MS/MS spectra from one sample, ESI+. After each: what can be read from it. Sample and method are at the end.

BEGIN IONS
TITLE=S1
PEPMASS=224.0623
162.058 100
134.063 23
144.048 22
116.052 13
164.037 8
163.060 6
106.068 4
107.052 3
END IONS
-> Not annotated. It comes off at 0.9 min.

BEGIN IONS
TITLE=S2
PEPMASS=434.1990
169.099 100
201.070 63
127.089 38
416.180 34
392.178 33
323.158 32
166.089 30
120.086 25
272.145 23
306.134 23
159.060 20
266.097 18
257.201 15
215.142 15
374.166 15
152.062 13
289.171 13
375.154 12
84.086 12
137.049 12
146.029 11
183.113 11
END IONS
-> Precursor loses C6H10O5 to 272.145. It comes off at 0.9 min.

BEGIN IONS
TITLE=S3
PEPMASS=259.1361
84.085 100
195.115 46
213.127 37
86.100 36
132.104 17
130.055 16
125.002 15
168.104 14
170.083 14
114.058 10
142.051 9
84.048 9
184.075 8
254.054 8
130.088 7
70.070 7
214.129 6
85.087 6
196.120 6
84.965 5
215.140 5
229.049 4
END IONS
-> No annotation. It comes off at 0.6 min.

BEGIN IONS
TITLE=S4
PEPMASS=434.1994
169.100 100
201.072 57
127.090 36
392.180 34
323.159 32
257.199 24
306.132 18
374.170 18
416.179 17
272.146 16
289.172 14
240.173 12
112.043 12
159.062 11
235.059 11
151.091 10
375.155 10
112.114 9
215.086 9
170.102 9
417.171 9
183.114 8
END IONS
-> Precursor loses C6H10O5 to 272.146. Small ions: 112.114 C7H14N+. It comes off at 1.0 min.

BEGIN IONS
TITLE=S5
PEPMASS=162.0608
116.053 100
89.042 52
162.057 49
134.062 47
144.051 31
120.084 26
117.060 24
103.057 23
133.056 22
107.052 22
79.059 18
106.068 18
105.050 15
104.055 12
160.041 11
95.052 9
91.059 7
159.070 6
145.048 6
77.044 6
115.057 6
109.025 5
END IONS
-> Ion C6H12NO2S+, likely [M+H]+ of C6H11NO2S; structure open. (p = 0.84). It comes off at 0.8 min.
Peaks:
m/z 162.057 precursor
m/z 116.053 C5H10NS+ (CH2O2 lost)
m/z 107.052 C4H11OS+ (C2HNO lost)
m/z 106.068 C4H12NS+ (C2O2 lost)
m/z 104.055 C4H10NS+ (C2H2O2 lost)
m/z 103.057 C5H11S+ (CHNO2 lost)
m/z 91.059 C4H11S+ (C2HNO2 lost)
m/z 89.042 C4H9S+ (C2H3NO2 lost)
m/z 77.044 C3H9S+ (C3H3NO2 lost)

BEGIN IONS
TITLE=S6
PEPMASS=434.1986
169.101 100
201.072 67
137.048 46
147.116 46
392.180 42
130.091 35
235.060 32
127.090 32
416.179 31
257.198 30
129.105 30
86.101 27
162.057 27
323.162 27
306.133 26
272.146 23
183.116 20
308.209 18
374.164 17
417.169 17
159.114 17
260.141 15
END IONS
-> Precursor loses C6H10O5 to 272.146. It comes off at 0.7 min.

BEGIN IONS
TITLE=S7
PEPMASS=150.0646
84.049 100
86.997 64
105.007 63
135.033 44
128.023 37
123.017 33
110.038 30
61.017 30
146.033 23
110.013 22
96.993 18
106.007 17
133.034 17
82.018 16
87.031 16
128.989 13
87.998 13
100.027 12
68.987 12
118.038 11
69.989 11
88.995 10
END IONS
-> Precursor loses CH4O to 118.038, C2H7N to 105.007. It comes off at 0.4 min.

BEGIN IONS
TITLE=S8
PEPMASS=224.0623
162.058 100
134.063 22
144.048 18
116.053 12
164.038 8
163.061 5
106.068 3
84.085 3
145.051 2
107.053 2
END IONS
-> Unassigned. It comes off at 0.6 min.

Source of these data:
Species: Mus musculus
Mass spectrometer: impact
Preparation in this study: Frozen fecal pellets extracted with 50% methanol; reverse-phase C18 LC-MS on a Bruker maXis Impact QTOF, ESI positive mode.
Treatment: Trypanosoma cruzi infection (CL+Luc)
Latitude and longitude as deposited: 32.84 N, 117.26 W
Infection phase: post
Method: LC-MS C18 positive ESI, maXis Impact
Material: feces
Time: day 3 post-infection
Extract: 50% methanol
Health: Chagas disease (infected)
Tags: Chagas, fecal, Trypanosoma cruzi
